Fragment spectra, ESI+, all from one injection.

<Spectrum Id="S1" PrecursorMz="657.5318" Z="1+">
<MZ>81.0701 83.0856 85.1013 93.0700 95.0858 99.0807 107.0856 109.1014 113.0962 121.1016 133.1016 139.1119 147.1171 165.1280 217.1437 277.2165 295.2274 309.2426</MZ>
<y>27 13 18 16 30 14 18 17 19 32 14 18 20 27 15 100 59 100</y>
<label>"C6H9+" "C6H11+" "C6H13+" "C7H9+" "C7H11+" "C6H11O+" "C8H11+" "C8H13+" "C7H13O+" "C9H13+" "C10H13+" "C9H15O+" "C11H15+" "C11H17O+" "C11H21O4+" "C18H29O2+" "C18H31O3+" "C19H33O3+"</label>
</Spectrum>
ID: Tentative composition C38H73O8+. Retention 12.1 min.

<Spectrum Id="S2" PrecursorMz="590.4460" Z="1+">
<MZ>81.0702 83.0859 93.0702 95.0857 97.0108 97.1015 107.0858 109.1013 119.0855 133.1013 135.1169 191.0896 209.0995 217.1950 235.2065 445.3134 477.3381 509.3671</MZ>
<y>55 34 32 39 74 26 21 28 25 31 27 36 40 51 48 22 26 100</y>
<label>"C6H9+" "C6H11+" "C7H9+" "C7H11+" "C5H5S+" "C7H13+" "C8H11+" "C8H13+" "C9H11+" "C10H13+" "C10H15+" "C12H15S+" "C12H17OS+" "C16H25+" "C16H27O+" "" "" "C30H53O4S+ (C2H11NO2 lost)"</label>
</Spectrum>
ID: Tentative composition C32H64NO6S+. Retention 12.2 min.

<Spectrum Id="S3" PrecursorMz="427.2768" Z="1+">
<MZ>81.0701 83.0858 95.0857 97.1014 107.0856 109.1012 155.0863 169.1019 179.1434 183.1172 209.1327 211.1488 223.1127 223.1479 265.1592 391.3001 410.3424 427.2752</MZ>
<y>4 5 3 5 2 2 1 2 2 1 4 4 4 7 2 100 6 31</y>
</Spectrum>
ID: Neutral losses: HCl to 391.3001. Formula candidates: C28H40ClO+ 0.32. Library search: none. Retention 12.3 min.

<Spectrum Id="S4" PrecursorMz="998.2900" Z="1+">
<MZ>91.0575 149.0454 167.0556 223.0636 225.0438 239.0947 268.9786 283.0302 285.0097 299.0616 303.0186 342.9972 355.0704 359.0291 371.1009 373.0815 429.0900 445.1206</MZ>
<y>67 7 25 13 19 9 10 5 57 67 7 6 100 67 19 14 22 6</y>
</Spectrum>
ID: Likely siloxane background ion. Retention 12.3 min.

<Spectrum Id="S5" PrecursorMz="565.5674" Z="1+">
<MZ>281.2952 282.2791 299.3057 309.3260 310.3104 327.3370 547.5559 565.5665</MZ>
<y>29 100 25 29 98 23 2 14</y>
<label>"C18H37N2+" "C18H36NO+" "C18H39N2O+" "C20H41N2+" "C20H40NO+" "C20H43N2O+" "" "C36H73N2O2+ precursor"</label>
</Spectrum>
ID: [M+H]+ of C36H72N2O2; probably N-[2-(hexadecanoylamino)ethyl]octadecanamide, CCCCCCCCCCCCCCCCCC(=O)NCCNC(=O)CCCCCCCCCCCCCCC or a near isomer. Likely class: Fatty Acyls. Retention 12.3 min.
Candidates for C36H72N2O2 [M+H]+, with the chance of each: N-[2-(hexadecanoylamino)ethyl]octadecanamide, CCCCCCCCCCCCCCCCCC(=O)NCCNC(=O)CCCCCCCCCCCCCCC (0.73) | none of these (0.27)

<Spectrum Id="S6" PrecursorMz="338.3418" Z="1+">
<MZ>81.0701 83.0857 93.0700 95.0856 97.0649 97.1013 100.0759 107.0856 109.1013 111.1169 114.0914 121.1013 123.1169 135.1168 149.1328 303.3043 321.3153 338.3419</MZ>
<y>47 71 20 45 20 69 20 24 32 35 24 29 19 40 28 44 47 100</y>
<label>"C6H9+" "C6H11+" "C7H9+" "C7H11+" "C6H9O+" "C7H13+" "C5H10NO+" "C8H11+" "C8H13+" "C8H15+" "C6H12NO+" "C9H13+" "C9H15+" "C10H15+" "C11H17+ (C11H27NO lost)" "C22H39+ (H2O + NH3 lost)" "C22H41O+ (NH3 lost)" "C22H44NO+ precursor"</label>
</Spectrum>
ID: Likely formula C22H43NO ([M+H]+, ion C22H44NO+). Likely class: Fatty Acyls. Retention 12.4 min.

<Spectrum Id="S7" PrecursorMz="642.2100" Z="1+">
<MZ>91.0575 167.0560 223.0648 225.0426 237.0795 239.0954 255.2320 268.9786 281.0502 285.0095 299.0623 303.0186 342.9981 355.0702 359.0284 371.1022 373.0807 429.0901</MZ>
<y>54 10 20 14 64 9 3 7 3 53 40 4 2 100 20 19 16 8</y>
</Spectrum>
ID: Likely siloxane background ion. Retention 12.4 min.

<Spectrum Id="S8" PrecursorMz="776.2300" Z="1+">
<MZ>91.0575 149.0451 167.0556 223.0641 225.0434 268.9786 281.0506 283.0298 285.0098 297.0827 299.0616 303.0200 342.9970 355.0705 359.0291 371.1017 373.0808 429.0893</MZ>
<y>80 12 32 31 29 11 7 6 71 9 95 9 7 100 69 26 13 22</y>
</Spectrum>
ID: Likely siloxane background ion. Retention 12.6 min.

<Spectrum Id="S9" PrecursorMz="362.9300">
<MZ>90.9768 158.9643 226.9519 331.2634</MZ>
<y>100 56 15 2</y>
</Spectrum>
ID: Likely salt cluster ion: C2H9O10SNa6+. Retention 12.6 min.

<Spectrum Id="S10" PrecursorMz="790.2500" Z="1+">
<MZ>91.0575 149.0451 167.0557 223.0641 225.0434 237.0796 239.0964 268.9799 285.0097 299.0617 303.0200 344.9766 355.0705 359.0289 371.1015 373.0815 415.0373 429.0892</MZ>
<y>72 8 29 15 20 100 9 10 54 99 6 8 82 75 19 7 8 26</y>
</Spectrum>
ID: Likely siloxane background ion. Retention 12.8 min.

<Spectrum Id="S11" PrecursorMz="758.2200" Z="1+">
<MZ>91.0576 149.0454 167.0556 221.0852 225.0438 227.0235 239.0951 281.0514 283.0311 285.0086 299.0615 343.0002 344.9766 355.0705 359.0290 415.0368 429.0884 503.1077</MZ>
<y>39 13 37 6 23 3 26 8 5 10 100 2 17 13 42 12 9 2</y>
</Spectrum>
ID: Likely siloxane background ion. Retention 13.0 min.

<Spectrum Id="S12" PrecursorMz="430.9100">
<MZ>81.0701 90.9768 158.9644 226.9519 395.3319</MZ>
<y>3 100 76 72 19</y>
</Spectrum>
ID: Likely inorganic or metal-containing ion. Retention 13.0 min.

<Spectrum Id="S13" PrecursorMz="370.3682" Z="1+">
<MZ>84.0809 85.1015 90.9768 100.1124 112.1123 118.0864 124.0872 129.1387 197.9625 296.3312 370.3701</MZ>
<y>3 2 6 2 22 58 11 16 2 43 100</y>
<label>"C5H10N+" "" "" "C6H14N+" "C7H14N+" "C5H12NO2+" "" "" "" "C20H42N+ (C3H6O2 lost)" "C23H48NO2+ precursor"</label>
</Spectrum>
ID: Tentative composition C23H48NO2+. Retention 13.1 min.
Candidates for C23H48NO2 [M]+, with the chance of each: 1-carboxyethyl-dimethyl-octadecylazanium, CCCCCCCCCCCCCCCCCC[N+](C)(C)C(C)C(=O)O (0.18) | (2-methoxy-2-oxoethyl)-dimethyl-octadecylazanium, CCCCCCCCCCCCCCCCCC[N+](C)(C)CC(=O)OC (0.05) | none of these (0.77)

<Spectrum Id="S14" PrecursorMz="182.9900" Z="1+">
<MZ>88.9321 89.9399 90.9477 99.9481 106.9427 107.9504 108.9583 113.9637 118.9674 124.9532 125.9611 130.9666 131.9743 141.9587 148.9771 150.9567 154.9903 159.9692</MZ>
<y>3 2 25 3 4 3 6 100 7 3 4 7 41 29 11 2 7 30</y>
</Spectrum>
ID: Likely inorganic or metal-containing ion. Retention 13.1 min.

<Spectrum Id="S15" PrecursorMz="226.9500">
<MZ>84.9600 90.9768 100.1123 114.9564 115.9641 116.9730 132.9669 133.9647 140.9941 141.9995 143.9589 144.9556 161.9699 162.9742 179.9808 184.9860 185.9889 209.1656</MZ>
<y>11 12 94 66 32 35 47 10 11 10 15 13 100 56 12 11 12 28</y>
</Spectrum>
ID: Likely inorganic or metal-containing ion. Retention 13.1 min.

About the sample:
Source given for the study: environmental samples
Acquired on: Q Exactive
Run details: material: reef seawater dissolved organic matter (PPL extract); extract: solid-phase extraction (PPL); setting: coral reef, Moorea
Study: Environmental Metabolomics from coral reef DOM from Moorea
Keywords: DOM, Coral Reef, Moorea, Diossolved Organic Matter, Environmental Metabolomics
